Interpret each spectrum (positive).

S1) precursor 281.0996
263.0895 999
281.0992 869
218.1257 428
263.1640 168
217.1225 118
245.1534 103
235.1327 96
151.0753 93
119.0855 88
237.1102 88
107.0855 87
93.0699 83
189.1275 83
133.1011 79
Ion C12H18NaO6+, likely [M+Na]+ of C12H18O6; structure open. (p = 0.90). RT 414 s.
Annotated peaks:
- 93.0699 C7H9+
- 107.0855 C8H11+
- 119.0855 C9H11+
- 133.1011 C10H13+
- 151.0753 C9H11O2+
- 237.1102 C11H18NaO4+
- 263.0895 C12H16NaO5+
- 281.0992 C12H18NaO6+ precursor

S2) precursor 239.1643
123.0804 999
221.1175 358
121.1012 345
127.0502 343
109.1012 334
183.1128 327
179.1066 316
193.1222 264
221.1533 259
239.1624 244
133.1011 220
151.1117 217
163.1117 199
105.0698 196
Ion C14H23O3+, likely [M+H]+ of C14H22O3; structure open. (p = 0.84). RT 410 s.
Annotated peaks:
- 105.0698 C8H9+
- 109.1012 C8H13+
- 121.1012 C9H13+
- 123.0804 C8H11O+
- 133.1011 C10H13+
- 151.1117 C10H15O+
- 163.1117 C11H15O+
- 179.1066 C11H15O2+
- 193.1222 C12H17O2+
- 221.1533 C14H21O2+
- 239.1624 C14H23O3+ precursor

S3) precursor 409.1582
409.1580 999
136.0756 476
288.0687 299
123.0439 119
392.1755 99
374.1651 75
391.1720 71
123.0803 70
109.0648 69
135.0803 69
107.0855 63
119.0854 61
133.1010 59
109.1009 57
By mass alone: 136.0756 C8H10NO+, 135.0803 C9H11O+, 133.1010 C10H13+, 123.0803 C8H11O+, 123.0439 C7H7O2+, 119.0854 C9H11+, 109.1009 C8H13+, 109.0648 C7H9O+, 107.0855 C8H11+. Possible markers: 136.0756 (tyrosine immonium). Tentative formulas, best first: C23H25N2O3S+, score 0.43. RT 415 s.

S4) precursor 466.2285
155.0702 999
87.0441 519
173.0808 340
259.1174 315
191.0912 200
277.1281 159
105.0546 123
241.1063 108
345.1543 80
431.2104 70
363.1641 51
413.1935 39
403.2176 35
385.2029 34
[M+NH4]+ of C20H32O11, probably CC(O)CC(=O)OC(C)CC(=O)OC(C)CC(=O)OC(C)CC(=O)OC(C)CC(=O)O. Likely class: Carboxylic acids and derivatives. (p = 0.72). RT 436 s.
Ranked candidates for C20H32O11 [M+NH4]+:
- CC(O)CC(=O)OC(C)CC(=O)OC(C)CC(=O)OC(C)CC(=O)OC(C)CC(=O)O 0.72
- none of these 0.28
Annotated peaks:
- 87.0441 C4H7O2+
- 105.0546 C4H9O3+
- 155.0702 C8H11O3+
- 173.0808 C8H13O4+
- 191.0912 C8H15O5+
- 241.1063 C12H17O5+
- 259.1174 C12H19O6+
- 277.1281 C12H21O7+
- 345.1543 C16H25O8+
- 363.1641 C16H27O9+

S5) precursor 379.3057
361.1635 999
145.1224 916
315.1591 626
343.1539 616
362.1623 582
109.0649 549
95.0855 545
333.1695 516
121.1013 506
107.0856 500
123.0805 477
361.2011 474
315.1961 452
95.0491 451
Tentative composition C20H43O6+. This spectrum alone may not be enough to confirm it. (p = 0.77). RT 432 s.
Annotated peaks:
- 95.0491 C6H7O+
- 95.0855 C7H11+
- 107.0856 C8H11+
- 109.0649 C7H9O+
- 121.1013 C9H13+
- 123.0805 C8H11O+
- 145.1224 C8H17O2+

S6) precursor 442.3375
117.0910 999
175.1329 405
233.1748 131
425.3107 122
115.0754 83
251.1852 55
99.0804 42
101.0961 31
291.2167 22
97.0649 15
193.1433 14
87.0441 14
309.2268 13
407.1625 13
[M+NH4]+ of C21H44O8, probably PPG (7), CC(O)COC(C)COC(C)COC(C)COC(C)COC(C)COC(C)CO. Likely class: Organooxygen compounds. (p = 0.76). RT 423 s.
Ranked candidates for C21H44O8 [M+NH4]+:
- PPG (7), CC(O)COC(C)COC(C)COC(C)COC(C)COC(C)COC(C)CO 0.76
- CC(O)COCC(C)OCC(C)OCC(C)OCC(C)OCC(C)OCC(C)O 0.04
- none of these 0.20
Annotated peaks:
- 99.0804 C6H11O+
- 115.0754 C6H11O2+
- 117.0910 C6H13O2+
- 175.1329 C9H19O3+
- 233.1748 C12H25O4+
- 251.1852 C12H27O5+
- 425.3107 C21H45O8+

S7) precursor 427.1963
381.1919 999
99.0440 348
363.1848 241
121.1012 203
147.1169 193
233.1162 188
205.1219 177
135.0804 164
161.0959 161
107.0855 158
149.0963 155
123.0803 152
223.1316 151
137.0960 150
Tentative composition C21H31O9+. (p = 0.82). RT 427 s.
Annotated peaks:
- 99.0440 C5H7O2+
- 107.0855 C8H11+
- 121.1012 C9H13+
- 123.0803 C8H11O+
- 135.0804 C9H11O+
- 137.0960 C9H13O+
- 147.1169 C11H15+
- 149.0963 C10H13O+
- 161.0959 C11H13O+
- 205.1219 C13H17O2+
- 233.1162 C14H17O3+

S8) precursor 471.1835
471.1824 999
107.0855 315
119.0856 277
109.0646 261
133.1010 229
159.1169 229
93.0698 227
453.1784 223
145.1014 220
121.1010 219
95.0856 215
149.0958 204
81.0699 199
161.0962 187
Ion C20H32NaO11+, likely [M+Na]+ of C20H32O11; structure open. A better scan would help confirm this. (p = 0.92). RT 437 s.
Ranked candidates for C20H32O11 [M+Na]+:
- CC(O)CC(=O)OC(C)CC(=O)OC(C)CC(=O)OC(C)CC(=O)OC(C)CC(=O)O 0.34
- COCOC(C=CC(=O)O)C(C)OC(=O)C=CC(OCOC)C(C)OC(=O)CC(C)O 0.03
- none of these 0.63
Annotated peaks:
- 81.0699 C6H9+
- 93.0698 C7H9+
- 95.0856 C7H11+
- 107.0855 C8H11+
- 109.0646 C7H9O+
- 119.0856 C9H11+
- 121.1010 C9H13+
- 133.1010 C10H13+
- 145.1014 C11H13+
- 149.0958 C10H13O+
- 159.1169 C12H15+
- 161.0962 C11H13O+
- 471.1824 C20H32NaO11+ precursor

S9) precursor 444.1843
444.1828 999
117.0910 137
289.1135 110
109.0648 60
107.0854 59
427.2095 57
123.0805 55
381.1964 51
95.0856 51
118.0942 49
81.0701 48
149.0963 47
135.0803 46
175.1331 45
By mass alone: 149.0963 C10H13O+, 135.0803 C9H11O+, 123.0805 C8H11O+, 117.0910 C6H13O2+, 109.0648 C7H9O+, 107.0854 C8H11+, 95.0856 C7H11+, 81.0701 C6H9+. Tentative formulas, best first: C24H30NO5S+, score 0.39; C18H31NNaO10+, score 0.18. RT 424 s.

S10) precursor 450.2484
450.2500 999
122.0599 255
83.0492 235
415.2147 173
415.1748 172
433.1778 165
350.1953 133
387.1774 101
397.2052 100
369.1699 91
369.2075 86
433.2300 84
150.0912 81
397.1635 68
The ion is C24H36NO7+. A better scan would help confirm this. (p = 0.93). RT 437 s.
Annotated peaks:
- 83.0492 C5H7O+
- 150.0912 C9H12NO+
- 350.1953 C19H28NO5+
- 369.1699 C22H25O5+
- 450.2500 C24H36NO7+ precursor

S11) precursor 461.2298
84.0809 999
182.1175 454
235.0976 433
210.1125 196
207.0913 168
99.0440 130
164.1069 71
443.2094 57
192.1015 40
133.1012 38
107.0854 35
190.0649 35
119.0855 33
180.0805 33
[M+H]+ of C25H28N6O3; a weak lead is O=CCCCC(=O)NC1(C(=O)NCc2ccc(-c3ccccc3-c3nn[nH]n3)cc2)CCCC1 or something close to it. (p = 0.51). RT 409 s.
Annotated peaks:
- 84.0809 C5H10N+
- 99.0440 C5H7O2+
- 164.1069 C10H14NO+
- 182.1175 C10H16NO2+
- 192.1015 C11H14NO2+
- 207.0913 C14H11N2+
- 210.1125 C11H16NO3+
- 235.0976 C14H11N4+

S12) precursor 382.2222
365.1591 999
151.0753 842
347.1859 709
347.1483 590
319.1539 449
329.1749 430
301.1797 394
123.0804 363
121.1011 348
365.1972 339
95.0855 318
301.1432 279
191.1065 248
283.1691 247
Ion C20H32NO6+, likely [M+NH4]+ of C20H28O6; structure open. (p = 0.96). RT 413 s.
Annotated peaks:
- 95.0855 C7H11+
- 121.1011 C9H13+
- 123.0804 C8H11O+
- 151.0753 C9H11O2+
- 191.1065 C12H15O2+
- 283.1691 C19H23O2+
- 301.1432 C18H21O4+
- 301.1797 C19H25O3+
- 319.1539 C18H23O5+
- 329.1749 C20H25O4+
- 347.1859 C20H27O5+

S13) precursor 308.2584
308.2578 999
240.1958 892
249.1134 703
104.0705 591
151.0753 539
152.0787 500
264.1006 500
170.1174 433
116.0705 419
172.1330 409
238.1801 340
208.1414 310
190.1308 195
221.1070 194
Tentative composition C19H34NO2+. (p = 0.79). RT 428 s.
Annotated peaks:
- 104.0705 C4H10NO2+
- 116.0705 C5H10NO2+
- 151.0753 C9H11O2+
- 170.1174 C9H16NO2+
- 172.1330 C9H18NO2+
- 238.1801 C14H24NO2+
- 240.1958 C14H26NO2+
- 308.2578 C19H34NO2+ precursor

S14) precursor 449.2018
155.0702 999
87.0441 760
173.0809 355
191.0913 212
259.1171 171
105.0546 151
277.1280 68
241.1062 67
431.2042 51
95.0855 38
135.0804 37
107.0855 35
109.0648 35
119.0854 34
[M+H]+ of C20H32O11; a weak lead is CC(O)CC(=O)OC(C)CC(=O)OC(C)CC(=O)OC(C)CC(=O)OC(C)CC(=O)O or something close to it. Likely class: Carboxylic acids and derivatives. (p = 0.51). RT 435 s.
Ranked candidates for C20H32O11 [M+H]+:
- CC(O)CC(=O)OC(C)CC(=O)OC(C)CC(=O)OC(C)CC(=O)OC(C)CC(=O)O 0.31
- none of these 0.69
Annotated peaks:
- 87.0441 C4H7O2+
- 105.0546 C4H9O3+
- 155.0702 C8H11O3+
- 173.0809 C8H13O4+
- 191.0913 C8H15O5+
- 241.1062 C12H17O5+
- 259.1171 C12H19O6+
- 277.1280 C12H21O7+

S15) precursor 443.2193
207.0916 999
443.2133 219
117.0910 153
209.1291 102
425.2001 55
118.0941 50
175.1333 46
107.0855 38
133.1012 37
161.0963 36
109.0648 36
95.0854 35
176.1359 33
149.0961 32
Tentative composition C25H27N6O2+. Another ion of the same compound would help confirm this. (p = 0.72). RT 416 s.
Annotated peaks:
- 117.0910 C6H13O2+
- 207.0916 C14H11N2+
- 209.1291 C11H17N2O2+

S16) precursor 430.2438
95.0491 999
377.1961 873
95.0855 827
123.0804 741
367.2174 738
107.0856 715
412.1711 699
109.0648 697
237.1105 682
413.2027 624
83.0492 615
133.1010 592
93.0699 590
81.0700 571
Ion C21H36NO8+, likely [M+NH4]+ of C21H32O8; structure open. (p = 0.89). RT 425 s.
Annotated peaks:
- 81.0700 C6H9+
- 83.0492 C5H7O+
- 93.0699 C7H9+
- 95.0491 C6H7O+
- 95.0855 C7H11+
- 107.0856 C8H11+
- 109.0648 C7H9O+
- 123.0804 C8H11O+
- 133.1010 C10H13+
- 377.1961 C21H29O6+

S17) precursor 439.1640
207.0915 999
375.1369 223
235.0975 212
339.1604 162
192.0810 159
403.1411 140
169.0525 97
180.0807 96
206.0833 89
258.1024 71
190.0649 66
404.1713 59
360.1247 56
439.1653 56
Ion C22H24ClN6O2+, likely [M+H]+ of C22H23ClN6O2; structure open. Likely class: Azoles. (p = 0.96). RT 420 s.
Ranked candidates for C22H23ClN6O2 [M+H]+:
- CCCC(O)c1nc(Cl)c(CO)n1Cc1ccc(-c2ccccc2-c2nn[nH]n2)cc1 0.16
- CC(O)CCc1nc(Cl)c(CO)n1Cc1ccc(-c2ccccc2-c2nn[nH]n2)cc1 0.14
- none of these 0.70
Annotated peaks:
- 169.0525 C8H10ClN2+
- 180.0807 C13H10N+
- 190.0649 C14H8N+
- 192.0810 C14H10N+
- 207.0915 C14H11N2+
- 235.0975 C14H11N4+
- 258.1024 C17H12N3+
- 339.1604 C22H19N4+
- 439.1653 C22H24ClN6O2+ precursor

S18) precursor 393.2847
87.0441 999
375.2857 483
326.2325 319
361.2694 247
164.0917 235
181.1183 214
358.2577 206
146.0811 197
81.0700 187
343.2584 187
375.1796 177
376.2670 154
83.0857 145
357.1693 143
By mass alone: 164.0917 C6H14NO4+, 146.0811 C6H12NO3+, 87.0441 C4H7O2+, 83.0857 C6H11+, 81.0700 C6H9+. RT 438 s.

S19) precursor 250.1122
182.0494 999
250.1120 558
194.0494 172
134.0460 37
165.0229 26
[M+H]+ of C11H15N5S; best candidate, uncertain: N-(3-methylbut-2-enyl)-2-methylsulfanyl-7H-purin-6-amine, CSc1nc(NCC=C(C)C)c2[nH]cnc2n1. (p = 0.61). RT 433 s.
Ranked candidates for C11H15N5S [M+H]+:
- N-(3-methylbut-2-enyl)-2-methylsulfanyl-7H-purin-6-amine, CSc1nc(NCC=C(C)C)c2[nH]cnc2n1 0.61
- none of these 0.39
Annotated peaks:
- 182.0494 C6H8N5S+
- 194.0494 C7H8N5S+
- 250.1120 C11H16N5S+ precursor

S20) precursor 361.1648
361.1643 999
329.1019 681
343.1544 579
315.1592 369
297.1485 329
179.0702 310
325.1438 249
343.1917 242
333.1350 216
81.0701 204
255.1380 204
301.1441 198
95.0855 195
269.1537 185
Ion C20H25O6+, likely [M+H]+ of C20H24O6; structure open. (p = 0.73). RT 411 s.
Annotated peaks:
- 81.0701 C6H9+
- 95.0855 C7H11+
- 179.0702 C10H11O3+
- 255.1380 C17H19O2+
- 269.1537 C18H21O2+
- 297.1485 C19H21O3+
- 301.1441 C18H21O4+
- 315.1592 C19H23O4+
- 325.1438 C20H21O4+
- 343.1544 C20H23O5+
- 361.1643 C20H25O6+ precursor

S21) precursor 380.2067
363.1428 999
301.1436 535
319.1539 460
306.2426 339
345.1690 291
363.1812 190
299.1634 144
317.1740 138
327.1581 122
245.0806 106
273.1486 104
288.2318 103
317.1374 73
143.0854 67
Ion C20H30NO6+, likely [M+NH4]+ of C20H26O6; structure open. (p = 0.99). RT 431 s.
Annotated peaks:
- 143.0854 C11H11+
- 273.1486 C17H21O3+
- 299.1634 C19H23O3+
- 301.1436 C18H21O4+
- 317.1374 C18H21O5+
- 317.1740 C19H25O4+
- 319.1539 C18H23O5+
- 327.1581 C20H23O4+
- 345.1690 C20H25O5+
- 363.1812 C20H27O6+

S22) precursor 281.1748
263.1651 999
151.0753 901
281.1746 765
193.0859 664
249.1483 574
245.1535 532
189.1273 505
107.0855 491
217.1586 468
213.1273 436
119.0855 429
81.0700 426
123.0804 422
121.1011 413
The ion is C16H25O4+. (p = 1.00). RT 426 s.
Annotated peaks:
- 81.0700 C6H9+
- 107.0855 C8H11+
- 119.0855 C9H11+
- 121.1011 C9H13+
- 123.0804 C8H11O+
- 151.0753 C9H11O2+
- 189.1273 C13H17O+
- 193.0859 C11H13O3+
- 213.1273 C15H17O+
- 217.1586 C15H21O+
- 245.1535 C16H21O2+
- 249.1483 C15H21O3+
- 281.1746 C16H25O4+ precursor

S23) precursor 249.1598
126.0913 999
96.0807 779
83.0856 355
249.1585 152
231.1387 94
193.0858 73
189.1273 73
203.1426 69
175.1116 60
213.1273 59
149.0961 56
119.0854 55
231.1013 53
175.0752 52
Tentative composition C14H21N2O2+. (p = 0.65). RT 417 s.
Annotated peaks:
- 83.0856 C6H11+
- 96.0807 C6H10N+
- 119.0854 C9H11+
- 126.0913 C7H12NO+
- 149.0961 C10H13O+
- 175.0752 C11H11O2+
- 175.1116 C12H15O+
- 189.1273 C13H17O+
- 249.1585 C14H21N2O2+ precursor

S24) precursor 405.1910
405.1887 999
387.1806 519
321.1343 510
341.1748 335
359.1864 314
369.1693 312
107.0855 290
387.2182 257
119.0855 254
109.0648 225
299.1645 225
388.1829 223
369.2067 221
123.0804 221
Ion C22H29O7+, likely [M+H]+ of C22H28O7; structure open. (p = 0.87). RT 433 s.
Annotated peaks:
- 107.0855 C8H11+
- 109.0648 C7H9O+
- 119.0855 C9H11+
- 123.0804 C8H11O+
- 299.1645 C19H23O3+
- 341.1748 C21H25O4+
- 369.1693 C22H25O5+
- 387.1806 C22H27O6+
- 405.1887 C22H29O7+ precursor

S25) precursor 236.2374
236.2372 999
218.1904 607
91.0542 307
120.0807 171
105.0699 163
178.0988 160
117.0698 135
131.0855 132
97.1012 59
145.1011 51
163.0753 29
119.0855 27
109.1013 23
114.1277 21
Tentative composition C16H30N+. RT 413 s.

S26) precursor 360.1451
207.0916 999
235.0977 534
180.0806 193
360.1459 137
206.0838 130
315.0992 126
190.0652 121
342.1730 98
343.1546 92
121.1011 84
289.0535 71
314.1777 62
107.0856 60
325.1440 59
Ion C20H18N5O2+, likely [M+H]+ of C20H17N5O2; structure open. Likely class: Benzene and substituted derivatives. A better scan would help confirm this. (p = 0.85). RT 431 s.
Annotated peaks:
- 107.0856 C8H11+
- 180.0806 C13H10N+
- 190.0652 C14H8N+
- 206.0838 C14H10N2+•
- 207.0916 C14H11N2+
- 235.0977 C14H11N4+
- 315.0992 C19H13N3O2+•
- 360.1459 C20H18N5O2+ precursor

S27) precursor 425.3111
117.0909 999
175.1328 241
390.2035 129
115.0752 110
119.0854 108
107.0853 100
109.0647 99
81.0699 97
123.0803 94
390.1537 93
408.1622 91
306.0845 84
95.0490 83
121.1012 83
[M+H]+ of C21H44O8; probably PPG (7), CC(O)COC(C)COC(C)COC(C)COC(C)COC(C)COC(C)CO or a near isomer. Likely class: Organooxygen compounds. (p = 0.77). RT 422 s.
Ranked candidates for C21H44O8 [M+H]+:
- PPG (7), CC(O)COC(C)COC(C)COC(C)COC(C)COC(C)COC(C)CO 0.28
- CC(O)COCC(C)OCC(C)OCC(C)OCC(C)OCC(C)OCC(C)O 0.05
- OCCCOCCCOCCCOCCCOCCCOCCCOCCCO 0.04
- none of these 0.63
Annotated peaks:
- 81.0699 C6H9+
- 95.0490 C6H7O+
- 107.0853 C8H11+
- 109.0647 C7H9O+
- 115.0752 C6H11O2+
- 117.0909 C6H13O2+
- 119.0854 C9H11+
- 121.1012 C9H13+
- 123.0803 C8H11O+
- 175.1328 C9H19O3+

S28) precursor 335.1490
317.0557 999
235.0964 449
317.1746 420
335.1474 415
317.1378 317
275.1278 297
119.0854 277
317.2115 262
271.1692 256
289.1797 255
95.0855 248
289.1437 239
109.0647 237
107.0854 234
Tentative composition C18H23O6+. (p = 0.79). RT 425 s.
Annotated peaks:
- 95.0855 C7H11+
- 107.0854 C8H11+
- 109.0647 C7H9O+
- 119.0854 C9H11+
- 235.0964 C13H15O4+
- 275.1278 C16H19O4+
- 289.1437 C17H21O4+
- 317.1378 C18H21O5+
- 335.1474 C18H23O6+ precursor

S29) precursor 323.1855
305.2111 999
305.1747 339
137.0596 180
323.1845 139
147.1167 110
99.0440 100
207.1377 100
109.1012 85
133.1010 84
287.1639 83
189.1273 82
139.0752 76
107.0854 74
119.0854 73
The ion is C18H27O5+. RT 435 s.

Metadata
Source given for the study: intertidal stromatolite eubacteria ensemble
Instrument: Q Exactive
Preparation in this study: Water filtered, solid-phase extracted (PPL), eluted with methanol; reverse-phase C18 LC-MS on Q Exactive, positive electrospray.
Setting: stromatolite barrage pool
Method: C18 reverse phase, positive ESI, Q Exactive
Material: pool water (dissolved organic matter)
Site: S2
Data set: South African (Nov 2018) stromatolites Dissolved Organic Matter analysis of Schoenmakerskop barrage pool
